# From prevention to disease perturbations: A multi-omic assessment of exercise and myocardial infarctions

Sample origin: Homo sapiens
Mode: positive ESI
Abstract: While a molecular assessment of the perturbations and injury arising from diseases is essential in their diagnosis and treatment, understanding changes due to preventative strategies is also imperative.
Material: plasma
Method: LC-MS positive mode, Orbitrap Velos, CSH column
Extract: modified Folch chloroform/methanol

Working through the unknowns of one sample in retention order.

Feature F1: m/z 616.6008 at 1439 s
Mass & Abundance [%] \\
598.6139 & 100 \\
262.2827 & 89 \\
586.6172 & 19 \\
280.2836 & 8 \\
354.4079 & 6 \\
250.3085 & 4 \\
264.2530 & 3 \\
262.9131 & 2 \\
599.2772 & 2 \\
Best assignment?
The ion is C41H78NO2+. This scan alone may not settle the call. Much of the strong signal is not assigned to this ion.

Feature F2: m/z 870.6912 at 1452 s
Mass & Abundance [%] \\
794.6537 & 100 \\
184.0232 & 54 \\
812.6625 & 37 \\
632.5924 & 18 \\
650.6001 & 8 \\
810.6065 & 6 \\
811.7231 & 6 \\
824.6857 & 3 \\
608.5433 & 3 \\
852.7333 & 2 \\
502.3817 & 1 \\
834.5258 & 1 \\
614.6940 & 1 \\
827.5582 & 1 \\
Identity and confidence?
C50H97NO8P+; most likely C50H96NO8P as [M+H]+. No structure assigned. Likely class: Glycerophospholipids. This scan alone may not settle the call. Confidence 0.82.
Peak formulas, by exact mass: 184.0232 = C7H6NO5+

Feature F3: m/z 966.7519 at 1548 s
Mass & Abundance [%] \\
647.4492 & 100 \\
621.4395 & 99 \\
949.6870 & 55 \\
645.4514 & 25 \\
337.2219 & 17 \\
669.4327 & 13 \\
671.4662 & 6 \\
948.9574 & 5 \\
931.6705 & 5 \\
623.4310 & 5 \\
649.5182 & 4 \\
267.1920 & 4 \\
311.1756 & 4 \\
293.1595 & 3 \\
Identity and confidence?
Ion formula probably C63H100NO6+.

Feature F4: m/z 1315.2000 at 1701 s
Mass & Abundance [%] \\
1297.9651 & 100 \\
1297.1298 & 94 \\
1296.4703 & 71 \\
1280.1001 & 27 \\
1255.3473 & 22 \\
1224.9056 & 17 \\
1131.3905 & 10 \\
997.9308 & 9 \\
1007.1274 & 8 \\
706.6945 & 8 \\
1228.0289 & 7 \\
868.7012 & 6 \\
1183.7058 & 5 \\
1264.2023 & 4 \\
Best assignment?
The ion is C90H156NO4+. This ion alone may not settle the call. Much of the strong signal is not assigned to this ion.

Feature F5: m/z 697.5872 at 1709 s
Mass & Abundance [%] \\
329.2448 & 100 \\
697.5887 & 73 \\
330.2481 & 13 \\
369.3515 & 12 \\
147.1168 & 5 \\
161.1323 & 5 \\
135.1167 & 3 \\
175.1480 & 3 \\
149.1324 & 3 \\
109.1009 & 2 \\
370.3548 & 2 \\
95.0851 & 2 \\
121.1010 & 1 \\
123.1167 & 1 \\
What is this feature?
C47H78NaO2+; most likely C47H78O2 as [M+Na]+. No structure assigned. Likely class: Steroids and steroid derivatives. Confidence 0.95.
Peak formulas, by exact mass: 147.1168 = C11H15+; 161.1323 = C12H17+; 329.2448 = C20H34NaO2+; 369.3515 = C27H45+; 697.5887 = C47H78NaO2+ precursor

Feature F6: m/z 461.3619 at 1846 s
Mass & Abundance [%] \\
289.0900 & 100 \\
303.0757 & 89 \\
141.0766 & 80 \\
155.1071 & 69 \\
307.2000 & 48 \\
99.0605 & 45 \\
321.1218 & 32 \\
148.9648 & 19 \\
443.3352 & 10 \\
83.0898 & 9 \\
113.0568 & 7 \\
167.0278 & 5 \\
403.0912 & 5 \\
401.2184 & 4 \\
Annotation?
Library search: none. No formula scored well. Fragments with one fitting formula: 155.1071 C9H15O2+, 141.0766 C5H9N4O+.

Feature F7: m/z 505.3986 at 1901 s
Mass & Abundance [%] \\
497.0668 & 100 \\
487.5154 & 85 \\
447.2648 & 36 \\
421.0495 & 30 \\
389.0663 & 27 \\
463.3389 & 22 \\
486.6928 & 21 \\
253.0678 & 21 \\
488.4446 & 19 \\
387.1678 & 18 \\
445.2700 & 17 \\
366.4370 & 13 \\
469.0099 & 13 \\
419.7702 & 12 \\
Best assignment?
Ion formula probably C30H53N2O4+. This scan alone may not settle the call. Much of the strong signal is not assigned to this ion.

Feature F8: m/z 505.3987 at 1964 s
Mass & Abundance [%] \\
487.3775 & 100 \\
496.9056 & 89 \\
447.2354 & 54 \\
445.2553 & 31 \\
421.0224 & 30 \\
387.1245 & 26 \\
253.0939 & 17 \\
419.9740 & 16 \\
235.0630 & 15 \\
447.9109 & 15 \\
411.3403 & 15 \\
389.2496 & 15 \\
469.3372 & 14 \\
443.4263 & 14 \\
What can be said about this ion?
Ion formula probably C30H53N2O4+. This scan alone may not settle the call. Much of the strong signal is not assigned to this ion.
